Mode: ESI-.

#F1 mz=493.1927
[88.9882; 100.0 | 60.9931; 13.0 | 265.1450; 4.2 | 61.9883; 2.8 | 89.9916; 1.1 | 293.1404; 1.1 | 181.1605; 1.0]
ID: Formula candidates: C21H33O13-, score 0.83; C22H29N4O9-, score 0.15. If C21H33O13-: fragments: 265.1450 C15H21O4-, 88.9882 C2HO4-, 60.9931 CHO3-. Energy setting: 27.5.

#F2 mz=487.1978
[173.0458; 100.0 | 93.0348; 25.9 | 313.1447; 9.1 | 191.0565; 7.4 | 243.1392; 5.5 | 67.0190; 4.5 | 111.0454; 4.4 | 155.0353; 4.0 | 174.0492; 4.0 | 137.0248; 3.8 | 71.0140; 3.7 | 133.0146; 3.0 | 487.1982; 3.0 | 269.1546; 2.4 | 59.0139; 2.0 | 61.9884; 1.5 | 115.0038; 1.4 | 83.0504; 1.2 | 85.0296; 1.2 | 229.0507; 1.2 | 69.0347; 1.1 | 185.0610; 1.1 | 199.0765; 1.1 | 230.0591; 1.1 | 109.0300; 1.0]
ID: Formula candidates: C26H31O9-, score 0.67. Top candidate: [M-H]- of C26H32O9. If C26H31O9-: fragments: 313.1447 C19H21O4-, 243.1392 C16H19O2-, 191.0565 C7H11O6-, 173.0458 C7H9O5-, 155.0353 C7H7O4-, 111.0454 C6H7O2-, 93.0348 C6H5O-, 67.0190 C4H3O-. Energy setting: 27.5.

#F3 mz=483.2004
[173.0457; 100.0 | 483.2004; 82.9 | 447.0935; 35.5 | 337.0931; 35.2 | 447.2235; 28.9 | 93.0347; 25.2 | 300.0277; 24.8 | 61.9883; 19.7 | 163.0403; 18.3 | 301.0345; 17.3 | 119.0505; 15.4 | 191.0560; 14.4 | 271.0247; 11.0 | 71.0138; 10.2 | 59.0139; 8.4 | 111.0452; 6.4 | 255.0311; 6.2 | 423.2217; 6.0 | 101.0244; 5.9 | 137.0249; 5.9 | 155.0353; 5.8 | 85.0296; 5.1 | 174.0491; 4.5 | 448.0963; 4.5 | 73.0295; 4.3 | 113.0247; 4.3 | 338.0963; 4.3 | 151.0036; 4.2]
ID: By mass alone: 155.0353 C7H7O4-, 111.0452 C6H7O2-, 101.0244 C4H5O3-, 93.0347 C6H5O-, 85.0296 C4H5O2-, 71.0138 C3H3O2-, 59.0139 C2H3O2-. Commonly read as 93.0347 (phenolate), though other structures fit. Energy setting: 27.5.

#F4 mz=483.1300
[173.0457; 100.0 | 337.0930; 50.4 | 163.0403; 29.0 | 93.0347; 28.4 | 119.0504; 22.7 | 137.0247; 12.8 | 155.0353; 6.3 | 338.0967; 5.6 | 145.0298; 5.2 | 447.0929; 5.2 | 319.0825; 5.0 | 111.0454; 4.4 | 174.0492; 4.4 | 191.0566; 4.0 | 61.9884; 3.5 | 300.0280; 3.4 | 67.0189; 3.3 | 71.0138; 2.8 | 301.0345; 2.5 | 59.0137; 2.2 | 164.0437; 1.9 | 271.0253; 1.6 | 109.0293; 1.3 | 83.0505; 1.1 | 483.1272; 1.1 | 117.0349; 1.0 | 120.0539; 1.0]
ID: Tentatively 3,5-di-O-p-coumaroylquinic acid, O=C(C=Cc1ccc(O)cc1)OC1CC(O)(C(=O)O)CC(OC(=O)C=Cc2ccc(O)cc2)C1O or a related isomer (C25H24O10, [M-H]-). Likely class: Organooxygen compounds. Energy setting: 27.5.
Peaks:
m/z 483.1272 C25H23O10- precursor
m/z 337.0930 C16H17O8- (loss of C9H6O2)
m/z 319.0825 C16H15O7- (loss of C9H8O3)
m/z 191.0566 C7H11O6-
m/z 173.0457 C7H9O5-
m/z 163.0403 C9H7O3-
m/z 155.0353 C7H7O4-
m/z 145.0298 C9H5O2-
m/z 137.0247 C7H5O3-
m/z 119.0504 C8H7O-
m/z 111.0454 C6H7O2-
m/z 93.0347 C6H5O-
Ranked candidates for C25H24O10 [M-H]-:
4,5-di-O-p-coumaroylquinic acid, O=C(C=Cc1ccc(O)cc1)OC1CC(O)(C(=O)O)CC(O)C1OC(=O)C=Cc1ccc(O)cc1 (0.10)
3,5-di-O-p-coumaroylquinic acid, O=C(C=Cc1ccc(O)cc1)OC1CC(O)(C(=O)O)CC(OC(=O)C=Cc2ccc(O)cc2)C1O (0.03)
something else (0.87)

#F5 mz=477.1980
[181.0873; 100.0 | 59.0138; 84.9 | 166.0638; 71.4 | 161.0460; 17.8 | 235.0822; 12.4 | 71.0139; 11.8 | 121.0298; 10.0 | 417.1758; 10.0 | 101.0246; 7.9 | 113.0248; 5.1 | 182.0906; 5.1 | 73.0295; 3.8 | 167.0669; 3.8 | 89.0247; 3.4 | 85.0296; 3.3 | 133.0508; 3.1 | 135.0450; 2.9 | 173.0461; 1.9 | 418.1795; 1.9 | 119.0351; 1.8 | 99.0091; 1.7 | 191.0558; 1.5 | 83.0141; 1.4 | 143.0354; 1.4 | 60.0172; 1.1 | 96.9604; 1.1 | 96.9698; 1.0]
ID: Tentatively COc1cc(CCCO)ccc1OC(CO)COC1OC(CO)C(O)C(O)C1O or a related isomer (C19H30O10, [M+CH3COO]-). Energy setting: 27.5.
Peaks:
m/z 417.1758 C19H29O10- (loss of C2H4O2)
m/z 235.0822 C9H15O7-
m/z 181.0873 C10H13O3-
m/z 166.0638 C9H10O3-•
m/z 161.0460 C6H9O5-
m/z 121.0298 C7H5O2-
m/z 113.0248 C5H5O3-
m/z 101.0246 C4H5O3-
m/z 71.0139 C3H3O2-
m/z 59.0138 C2H3O2-
Ranked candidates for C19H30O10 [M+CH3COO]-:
COc1cc(CCCO)ccc1OC(CO)COC1OC(CO)C(O)C(O)C1O (0.53)
something else (0.47)

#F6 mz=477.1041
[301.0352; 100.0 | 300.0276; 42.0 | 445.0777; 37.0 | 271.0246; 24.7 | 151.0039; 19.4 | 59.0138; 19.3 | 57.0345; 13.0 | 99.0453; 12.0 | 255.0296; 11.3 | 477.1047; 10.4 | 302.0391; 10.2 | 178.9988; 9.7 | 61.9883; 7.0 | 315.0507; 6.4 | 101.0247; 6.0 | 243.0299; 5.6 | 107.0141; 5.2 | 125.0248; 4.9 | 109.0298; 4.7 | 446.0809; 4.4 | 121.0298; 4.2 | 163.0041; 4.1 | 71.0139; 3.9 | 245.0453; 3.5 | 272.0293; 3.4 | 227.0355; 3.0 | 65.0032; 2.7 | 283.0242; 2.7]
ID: Tentatively COCC1OC(Oc2c(-c3ccc(O)c(O)c3)oc3cc(O)cc(O)c3c2=O)C(O)C(O)C1O or a related isomer (C22H22O12, [M-H]-). Likely class: Flavonoids. Energy setting: 27.5.
Peaks:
m/z 477.1047 C22H21O12- precursor
m/z 445.0777 C21H17O11- (loss of CH4O)
m/z 315.0507 C16H11O7- (loss of C6H10O5)
m/z 301.0352 C15H9O7- (loss of C7H12O5)
m/z 300.0276 C15H8O7-•
m/z 243.0299 C13H7O5-
m/z 125.0248 C6H5O3-
m/z 121.0298 C7H5O2-
m/z 109.0298 C6H5O2-
m/z 101.0247 C4H5O3-
m/z 99.0453 C5H7O2-
m/z 59.0138 C2H3O2-
m/z 57.0345 C3H5O-

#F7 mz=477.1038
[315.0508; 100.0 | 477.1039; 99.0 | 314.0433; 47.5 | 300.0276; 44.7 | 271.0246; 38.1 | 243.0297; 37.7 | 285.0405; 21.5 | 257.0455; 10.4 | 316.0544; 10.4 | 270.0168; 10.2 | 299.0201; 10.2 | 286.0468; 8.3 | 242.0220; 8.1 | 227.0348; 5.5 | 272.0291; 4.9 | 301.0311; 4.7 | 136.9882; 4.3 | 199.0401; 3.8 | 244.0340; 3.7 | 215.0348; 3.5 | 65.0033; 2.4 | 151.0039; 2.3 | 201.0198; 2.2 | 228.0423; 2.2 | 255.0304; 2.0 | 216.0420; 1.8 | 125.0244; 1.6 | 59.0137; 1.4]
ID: Tentatively Neochilenin, COc1c(-c2ccc(OC3OC(CO)C(O)C(O)C3O)c(O)c2)oc2cc(O)cc(O)c2c1=O or a related isomer (C22H22O12, [M-H]-). Likely class: Flavonoids. Energy setting: 27.5.
Peaks:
m/z 477.1039 C22H21O12- precursor
m/z 315.0508 C16H11O7- (loss of C6H10O5)
m/z 314.0433 C16H10O7-•
m/z 300.0276 C15H8O7-•
m/z 285.0405 C15H9O6- (loss of C7H12O6)
m/z 257.0455 C14H9O5-
m/z 243.0297 C13H7O5-
m/z 227.0348 C13H7O4-

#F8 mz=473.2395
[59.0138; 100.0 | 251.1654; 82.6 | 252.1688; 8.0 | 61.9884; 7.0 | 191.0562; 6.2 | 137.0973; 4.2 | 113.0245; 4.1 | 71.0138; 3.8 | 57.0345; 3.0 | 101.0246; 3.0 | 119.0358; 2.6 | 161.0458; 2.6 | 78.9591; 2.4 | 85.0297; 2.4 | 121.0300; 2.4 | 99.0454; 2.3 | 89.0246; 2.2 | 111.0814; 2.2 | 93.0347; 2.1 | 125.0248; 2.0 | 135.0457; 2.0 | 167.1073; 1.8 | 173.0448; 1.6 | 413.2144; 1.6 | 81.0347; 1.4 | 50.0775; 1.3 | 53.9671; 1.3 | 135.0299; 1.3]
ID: Ion formula probably C23H37O10-. Energy setting: 27.5.
Peaks:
m/z 251.1654 C15H23O3-
m/z 191.0562 C7H11O6-
m/z 137.0973 C9H13O-
m/z 113.0245 C5H5O3-
m/z 59.0138 C2H3O2-

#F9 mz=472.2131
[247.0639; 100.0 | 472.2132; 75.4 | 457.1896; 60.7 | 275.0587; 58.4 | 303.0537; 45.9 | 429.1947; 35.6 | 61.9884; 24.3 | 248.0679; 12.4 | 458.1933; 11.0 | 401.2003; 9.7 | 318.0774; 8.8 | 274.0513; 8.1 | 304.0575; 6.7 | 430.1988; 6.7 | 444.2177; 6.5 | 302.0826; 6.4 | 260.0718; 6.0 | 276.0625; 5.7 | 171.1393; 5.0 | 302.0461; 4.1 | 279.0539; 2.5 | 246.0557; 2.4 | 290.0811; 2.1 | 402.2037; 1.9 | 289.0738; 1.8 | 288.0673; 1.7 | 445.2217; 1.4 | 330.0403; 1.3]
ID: Formula candidates: C29H30NO5-, score 0.77. If C29H30NO5-: peaks explained: 444.2177 C28H30NO4-, 318.0774 C19H12NO4-, 302.0826 C19H12NO3-, 260.0718 C17H10NO2-, 171.1393 C10H19O2-. Energy setting: 27.5.

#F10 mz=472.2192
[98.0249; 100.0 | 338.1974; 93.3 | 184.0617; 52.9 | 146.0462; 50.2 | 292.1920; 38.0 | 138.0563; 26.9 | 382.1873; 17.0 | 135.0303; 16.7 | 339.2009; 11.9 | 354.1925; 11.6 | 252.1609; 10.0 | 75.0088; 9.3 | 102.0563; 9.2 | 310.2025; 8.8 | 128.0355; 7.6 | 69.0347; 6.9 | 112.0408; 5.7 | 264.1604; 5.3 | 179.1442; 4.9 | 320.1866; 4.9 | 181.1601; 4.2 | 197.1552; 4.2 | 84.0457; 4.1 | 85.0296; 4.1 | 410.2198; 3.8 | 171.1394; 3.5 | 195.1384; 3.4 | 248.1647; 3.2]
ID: Formula candidates: C22H34NO10-, score 0.69; C23H38NO5S2-, score 0.26. Top candidate: [M-H]- of C22H35NO10. If C22H34NO10-: fragment formulas: 382.1873 C19H28NO7-, 354.1925 C18H28NO6-, 338.1974 C18H28NO5-, 320.1866 C18H26NO4-, 310.2025 C17H28NO4-, 292.1920 C17H26NO3-, 264.1604 C15H22NO3-, 252.1609 C14H22NO3-, 197.1552 C12H21O2-, 184.0617 C8H10NO4-, 181.1601 C12H21O-, 179.1442 C12H19O-, 146.0462 C5H8NO4-, 138.0563 C7H8NO2-, 135.0303 C4H7O5-, 128.0355 C5H6NO3-, 112.0408 C5H6NO2-, 102.0563 C4H8NO2-, 98.0249 C4H4NO2-, 85.0296 C4H5O2-, 84.0457 C4H6NO-, 75.0088 C2H3O3-, 69.0347 C4H5O-. Energy setting: 27.5.

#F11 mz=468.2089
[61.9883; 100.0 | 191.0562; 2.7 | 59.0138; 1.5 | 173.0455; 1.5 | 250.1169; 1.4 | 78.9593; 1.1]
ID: No confident match or formula. Energy setting: 27.5.

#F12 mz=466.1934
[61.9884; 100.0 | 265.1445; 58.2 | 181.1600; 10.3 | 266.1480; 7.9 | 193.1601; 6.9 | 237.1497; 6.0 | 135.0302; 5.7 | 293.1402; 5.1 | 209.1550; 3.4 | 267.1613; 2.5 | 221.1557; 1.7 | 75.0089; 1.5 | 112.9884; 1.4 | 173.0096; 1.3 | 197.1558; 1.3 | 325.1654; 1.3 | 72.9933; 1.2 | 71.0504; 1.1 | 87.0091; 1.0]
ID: Formula candidates: C19H32NO12-, score 0.75. If C19H32NO12-: fragments: 293.1402 C16H21O5-, 265.1445 C15H21O4-, 237.1497 C14H21O3-, 193.1601 C13H21O-, 181.1600 C12H21O-, 135.0302 C4H7O5-. Energy setting: 27.5.

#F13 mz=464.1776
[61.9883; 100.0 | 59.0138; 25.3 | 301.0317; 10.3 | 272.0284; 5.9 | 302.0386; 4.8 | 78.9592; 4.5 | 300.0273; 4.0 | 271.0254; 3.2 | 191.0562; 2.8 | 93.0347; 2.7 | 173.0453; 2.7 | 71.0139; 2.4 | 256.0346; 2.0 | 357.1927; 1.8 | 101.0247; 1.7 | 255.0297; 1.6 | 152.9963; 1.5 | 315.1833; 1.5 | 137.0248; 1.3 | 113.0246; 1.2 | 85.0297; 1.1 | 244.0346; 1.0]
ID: By mass alone: 59.0138 C2H3O2-. Energy setting: 27.5.

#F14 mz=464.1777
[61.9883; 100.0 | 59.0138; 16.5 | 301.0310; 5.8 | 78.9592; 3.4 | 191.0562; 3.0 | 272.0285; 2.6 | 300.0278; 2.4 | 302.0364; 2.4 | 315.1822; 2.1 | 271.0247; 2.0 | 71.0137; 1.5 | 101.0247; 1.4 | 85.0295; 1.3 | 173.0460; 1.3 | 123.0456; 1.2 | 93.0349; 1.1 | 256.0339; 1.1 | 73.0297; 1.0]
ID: By mass alone: 59.0138 C2H3O2-. Energy setting: 27.5.

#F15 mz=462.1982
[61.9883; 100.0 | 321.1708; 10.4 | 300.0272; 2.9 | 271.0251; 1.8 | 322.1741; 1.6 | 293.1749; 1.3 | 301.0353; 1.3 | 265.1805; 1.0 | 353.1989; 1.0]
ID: No confident match or formula. Energy setting: 27.5.

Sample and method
Organism listed for the study: Houttuynia cordata
Instrument: Q Exactive
Study: Reference metabolome of Houttuynia cordata, several tissues, redundant spectra removed
